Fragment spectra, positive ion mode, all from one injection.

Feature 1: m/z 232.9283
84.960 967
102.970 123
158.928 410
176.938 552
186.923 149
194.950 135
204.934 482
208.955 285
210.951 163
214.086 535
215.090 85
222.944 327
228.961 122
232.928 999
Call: Likely inorganic or metal-containing ion. Confidence 0.80. Retention 92 s.

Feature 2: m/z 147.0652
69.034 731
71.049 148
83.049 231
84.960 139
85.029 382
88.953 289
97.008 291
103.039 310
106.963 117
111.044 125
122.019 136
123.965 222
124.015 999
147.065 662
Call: Composition C6H11O4+; not identified further. Retention 94 s.

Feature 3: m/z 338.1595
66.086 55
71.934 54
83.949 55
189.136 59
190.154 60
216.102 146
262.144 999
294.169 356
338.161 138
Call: Best ion formula, uncertain: C17H24NO6+. Confidence 0.77. Retention 96 s.
Fragment ions: 216.102: C13H14NO2+ loss of C4H10O4 | 262.144: C15H20NO3+ loss of C2H4O3 | 294.169: C16H24NO4+ loss of CO2 | 338.161: C17H24NO6+ (precursor)

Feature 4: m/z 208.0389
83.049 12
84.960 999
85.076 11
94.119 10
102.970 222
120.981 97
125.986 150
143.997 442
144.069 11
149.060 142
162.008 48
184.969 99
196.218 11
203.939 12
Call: Reads as calcium adduct ion (CaC7H10N3O2+). Confidence 0.80. Retention 97 s.

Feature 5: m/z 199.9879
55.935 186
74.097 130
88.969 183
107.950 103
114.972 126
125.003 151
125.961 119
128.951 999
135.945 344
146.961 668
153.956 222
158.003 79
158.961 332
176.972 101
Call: Likely inorganic or metal-containing ion. Confidence 0.80. Retention 97 s.

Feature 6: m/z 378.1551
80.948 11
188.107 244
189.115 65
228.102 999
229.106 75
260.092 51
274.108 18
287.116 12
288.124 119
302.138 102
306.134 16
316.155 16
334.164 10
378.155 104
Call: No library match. Candidate ion formulas, none certain: C19H24NO7+, score 0.85. The first would be C19H20O7 as [M+NH4]+. Under C19H24NO7+: fragment formulas: 302.138 C17H20NO4+, 288.124 C16H18NO4+, 260.092 C14H14NO4+, 228.102 C14H14NO2+, 188.107 C12H14NO+. Retention 98 s.

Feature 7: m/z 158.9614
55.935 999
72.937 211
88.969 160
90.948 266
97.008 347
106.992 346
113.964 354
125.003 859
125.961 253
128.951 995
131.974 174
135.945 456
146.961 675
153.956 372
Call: Likely inorganic or metal-containing ion. Confidence 0.80. Retention 98 s.

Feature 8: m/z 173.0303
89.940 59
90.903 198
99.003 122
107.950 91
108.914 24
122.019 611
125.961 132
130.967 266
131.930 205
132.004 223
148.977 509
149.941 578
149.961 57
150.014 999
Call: Likely inorganic or metal-containing ion. Confidence 0.80. Retention 101 s.

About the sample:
Acquired on: Q Exactive
Study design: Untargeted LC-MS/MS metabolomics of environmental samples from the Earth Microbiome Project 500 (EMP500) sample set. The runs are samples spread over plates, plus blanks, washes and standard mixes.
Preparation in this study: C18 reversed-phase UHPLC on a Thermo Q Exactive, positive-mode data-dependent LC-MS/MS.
Sample metadata: material: standard mix; run type: standard; method: C18 reversed-phase UHPLC, Q Exactive, positive mode
Study: EMP 500 Metabolomics
Tags: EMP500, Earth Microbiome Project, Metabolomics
